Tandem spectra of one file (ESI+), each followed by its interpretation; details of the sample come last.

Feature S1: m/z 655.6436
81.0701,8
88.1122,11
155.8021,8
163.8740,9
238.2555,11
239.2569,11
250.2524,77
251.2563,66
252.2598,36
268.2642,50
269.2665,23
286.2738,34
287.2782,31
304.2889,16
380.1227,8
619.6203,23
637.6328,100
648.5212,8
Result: Precursor loses H2O to 637.6328. Low-mass fragments fit 88.1122 C5H14N+, 81.0701 C6H9+. No formula scored well. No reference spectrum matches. The spectrum may be mixed. Eluted at 18.3 min. Collision energy 30.

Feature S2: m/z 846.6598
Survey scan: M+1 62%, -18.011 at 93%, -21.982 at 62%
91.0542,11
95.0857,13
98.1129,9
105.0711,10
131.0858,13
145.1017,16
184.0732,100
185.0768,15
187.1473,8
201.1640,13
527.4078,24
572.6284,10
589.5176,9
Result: Low-mass fragments fit 95.0857 C7H11+, 91.0542 C7H7+. No formula scored well. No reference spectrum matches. Eluted at 18.4 min. Collision energy 30.

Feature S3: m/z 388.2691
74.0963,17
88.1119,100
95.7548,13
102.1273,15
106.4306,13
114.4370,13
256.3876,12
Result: Tentative composition C20H38NO6+. This scan alone may not settle the call. The spectrum may be mixed. Eluted at 18.4 min. Collision energy 30.
Peak assignments: 102.1273 = C6H16N+; 88.1119 = C5H14N+; 74.0963 = C4H12N+

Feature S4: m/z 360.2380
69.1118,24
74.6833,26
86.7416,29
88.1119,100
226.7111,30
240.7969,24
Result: Tentative composition C18H34NO6+. This scan alone may not settle the call. Much of the strong signal is not assigned to this ion. The spectrum may be mixed. Eluted at 18.4 min. Collision energy 30.

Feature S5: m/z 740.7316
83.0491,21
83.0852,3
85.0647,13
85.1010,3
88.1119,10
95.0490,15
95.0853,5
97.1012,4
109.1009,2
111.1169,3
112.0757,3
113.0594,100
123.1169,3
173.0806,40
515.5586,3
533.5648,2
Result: Low-mass fragments fit 173.0806 C8H13O4+, 113.0594 C6H9O2+, 95.0853 C7H11+, 95.0490 C6H7O+, 88.1119 C5H14N+, 85.0647 C5H9O+, 83.0491 C5H7O+. No formula scored well. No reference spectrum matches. The spectrum may be mixed. Eluted at 18.4 min. Collision energy 30.

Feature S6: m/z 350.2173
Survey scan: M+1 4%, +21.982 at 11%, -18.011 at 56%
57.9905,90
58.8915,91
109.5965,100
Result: The ion is C16H32NO7+. This scan alone may not settle the call. Much of the strong signal is not assigned to this ion. Eluted at 18.4 min. Collision energy 30.

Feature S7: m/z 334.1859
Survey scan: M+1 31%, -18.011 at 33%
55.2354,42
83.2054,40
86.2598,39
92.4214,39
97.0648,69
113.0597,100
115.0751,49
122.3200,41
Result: The ion is C15H28NO7+. Eluted at 18.4 min. Collision energy 30.
Peak assignments: 115.0751 = C6H11O2+; 113.0597 = C6H9O2+; 97.0648 = C6H9O+

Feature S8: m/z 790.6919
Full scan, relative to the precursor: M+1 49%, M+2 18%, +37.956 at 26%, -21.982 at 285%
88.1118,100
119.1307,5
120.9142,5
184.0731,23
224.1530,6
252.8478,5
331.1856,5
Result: Tentative composition C49H92NO6+. Eluted at 18.4 min. Collision energy 30.
Peak assignments: 184.0731 = C9H12O4+•

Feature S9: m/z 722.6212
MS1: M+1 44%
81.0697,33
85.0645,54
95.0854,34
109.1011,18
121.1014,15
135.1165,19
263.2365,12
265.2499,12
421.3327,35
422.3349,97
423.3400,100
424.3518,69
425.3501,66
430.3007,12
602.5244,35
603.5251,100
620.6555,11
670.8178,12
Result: Low-mass fragments fit 135.1165 C10H15+, 109.1011 C8H13+, 95.0854 C7H11+, 85.0645 C5H9O+, 81.0697 C6H9+. No formula scored well. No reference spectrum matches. Eluted at 18.4 min. Collision energy 30.

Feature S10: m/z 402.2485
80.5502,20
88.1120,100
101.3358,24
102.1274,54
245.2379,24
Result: Tentative composition C20H36NO7+. Another ion of the same compound would help confirm this. The spectrum may be mixed. Eluted at 18.4 min. Collision energy 30.
Peak assignments: 102.1274 = C6H16N+; 88.1120 = C5H14N+

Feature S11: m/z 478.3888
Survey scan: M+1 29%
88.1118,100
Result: The ion is C29H52NO4+. This scan alone may not settle the call. Eluted at 18.4 min. Collision energy 30.
Peak assignments: 88.1118 = C5H14N+

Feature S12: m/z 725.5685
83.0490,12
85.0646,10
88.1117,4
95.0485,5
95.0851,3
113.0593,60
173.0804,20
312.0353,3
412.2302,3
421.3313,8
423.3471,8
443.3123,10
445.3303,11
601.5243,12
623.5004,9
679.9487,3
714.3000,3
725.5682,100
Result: Tentative composition C44H78NaO6+. The spectrum may be mixed. Eluted at 18.4 min. Collision energy 30.
Peak assignments: 725.5682 = C44H78NaO6+ precursor; 445.3303 = C28H45O4+; 443.3123 = C26H44NaO4+; 423.3471 = C26H47O4+; 421.3313 = C26H45O4+; 173.0804 = C8H13O4+; 113.0593 = C6H9O2+; 95.0851 = C7H11+; 95.0485 = C6H7O+; 85.0646 = C5H9O+; 83.0490 = C5H7O+

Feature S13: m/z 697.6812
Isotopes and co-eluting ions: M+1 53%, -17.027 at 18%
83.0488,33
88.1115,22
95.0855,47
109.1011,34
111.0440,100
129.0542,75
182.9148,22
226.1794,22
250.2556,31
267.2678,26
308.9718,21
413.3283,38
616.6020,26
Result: Tentative composition C43H89N2O4+. This scan alone may not settle the call. Eluted at 18.4 min. Collision energy 30.
Peak assignments: 616.6020 = C41H78NO2+ (C2H11NO2 lost); 267.2678 = C18H35O+; 226.1794 = C13H24NO2+; 129.0542 = C6H9O3+; 111.0440 = C6H7O2+; 109.1011 = C8H13+; 95.0855 = C7H11+; 88.1115 = C5H14N+; 83.0488 = C5H7O+

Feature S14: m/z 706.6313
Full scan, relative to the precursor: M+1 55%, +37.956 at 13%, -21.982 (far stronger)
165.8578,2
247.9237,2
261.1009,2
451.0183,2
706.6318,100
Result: The ion is C42H85NNaO5+. Another ion of the same compound would help confirm this. Eluted at 18.4 min. Collision energy 30.

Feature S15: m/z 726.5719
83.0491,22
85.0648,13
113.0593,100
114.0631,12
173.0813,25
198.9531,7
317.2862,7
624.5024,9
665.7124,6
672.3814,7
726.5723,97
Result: Low-mass fragments fit 173.0813 C9H9N4+, 113.0593 C6H9O2+, 85.0648 C5H9O+, 83.0491 C5H7O+. No formula scored well. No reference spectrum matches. The spectrum may be mixed. Eluted at 18.4 min. Collision energy 30.

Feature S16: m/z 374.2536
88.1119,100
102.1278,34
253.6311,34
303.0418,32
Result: Tentative composition C19H36NO6+. This scan alone may not settle the call. The spectrum may be mixed. Eluted at 18.4 min. Collision energy 30.
Peak assignments: 102.1278 = C6H16N+; 88.1119 = C5H14N+

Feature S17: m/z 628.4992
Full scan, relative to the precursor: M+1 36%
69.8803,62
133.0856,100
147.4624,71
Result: Tentative composition C32H70NO10+. This scan alone may not settle the call. Much of the strong signal is not assigned to this ion. Eluted at 18.4 min. Collision energy 30.

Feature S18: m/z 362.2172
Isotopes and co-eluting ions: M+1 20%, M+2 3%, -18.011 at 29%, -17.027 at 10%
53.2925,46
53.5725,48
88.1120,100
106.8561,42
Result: Tentative composition C17H32NO7+. This scan alone may not settle the call. Much of the strong signal is not assigned to this ion. Eluted at 18.4 min. Collision energy 30.

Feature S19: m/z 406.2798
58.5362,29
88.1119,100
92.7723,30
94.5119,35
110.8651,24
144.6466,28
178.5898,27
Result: Tentative composition C20H40NO7+. Another ion of the same compound would help confirm this. Much of the strong signal is not assigned to this ion. The spectrum may be mixed. Eluted at 18.4 min. Collision energy 30.

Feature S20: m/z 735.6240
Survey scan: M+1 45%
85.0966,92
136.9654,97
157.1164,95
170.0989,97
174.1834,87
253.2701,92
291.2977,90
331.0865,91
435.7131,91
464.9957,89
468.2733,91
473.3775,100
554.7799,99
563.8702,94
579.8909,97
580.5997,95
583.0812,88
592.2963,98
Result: Tentative composition C44H83N2O6+. Another ion of the same compound would help confirm this. Much of the strong signal is not assigned to this ion. Eluted at 18.4 min. Collision energy 30.

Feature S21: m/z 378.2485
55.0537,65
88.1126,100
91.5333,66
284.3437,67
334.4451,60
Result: Tentative composition C18H36NO7+. Much of the strong signal is not assigned to this ion. The spectrum may be mixed. Eluted at 18.4 min. Collision energy 30.

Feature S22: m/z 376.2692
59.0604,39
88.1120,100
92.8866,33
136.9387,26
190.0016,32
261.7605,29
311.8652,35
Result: Tentative composition C19H38NO6+. This scan alone may not settle the call. Much of the strong signal is not assigned to this ion. The spectrum may be mixed. Eluted at 18.4 min. Collision energy 30.

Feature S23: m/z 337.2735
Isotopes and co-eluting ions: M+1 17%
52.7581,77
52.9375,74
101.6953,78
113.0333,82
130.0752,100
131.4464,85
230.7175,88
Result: The ion is C21H37O3+. May be an in-source fragment. Much of the strong signal is not assigned to this ion. Eluted at 18.4 min. Collision energy 30.

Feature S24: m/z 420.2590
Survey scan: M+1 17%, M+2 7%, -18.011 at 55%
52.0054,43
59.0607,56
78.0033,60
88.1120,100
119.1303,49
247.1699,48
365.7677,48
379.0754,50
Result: Tentative composition C20H38NO8+. This scan alone may not settle the call. Much of the strong signal is not assigned to this ion. Eluted at 18.4 min. Collision energy 30.

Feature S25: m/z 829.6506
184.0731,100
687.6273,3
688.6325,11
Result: Tentative composition C47H91NO8P+. What was isolated is the M+1 isotope of that ion. The spectrum may be mixed. Eluted at 18.4 min. Collision energy 30.

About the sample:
Organism: Caenorhabditis elegans
Mass spectrometer: Thermo Orbitrap ID-X Tribrid
Study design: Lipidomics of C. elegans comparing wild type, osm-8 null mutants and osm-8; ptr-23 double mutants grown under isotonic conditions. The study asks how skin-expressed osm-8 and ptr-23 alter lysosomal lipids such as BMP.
Method: positive mode lipidomics, C18
Material: whole worms (day 1 adults)
Medium: NGM plates with OP50, 51 mM NaCl
Genotype: wild type
Time: day 1 adult
Dataset: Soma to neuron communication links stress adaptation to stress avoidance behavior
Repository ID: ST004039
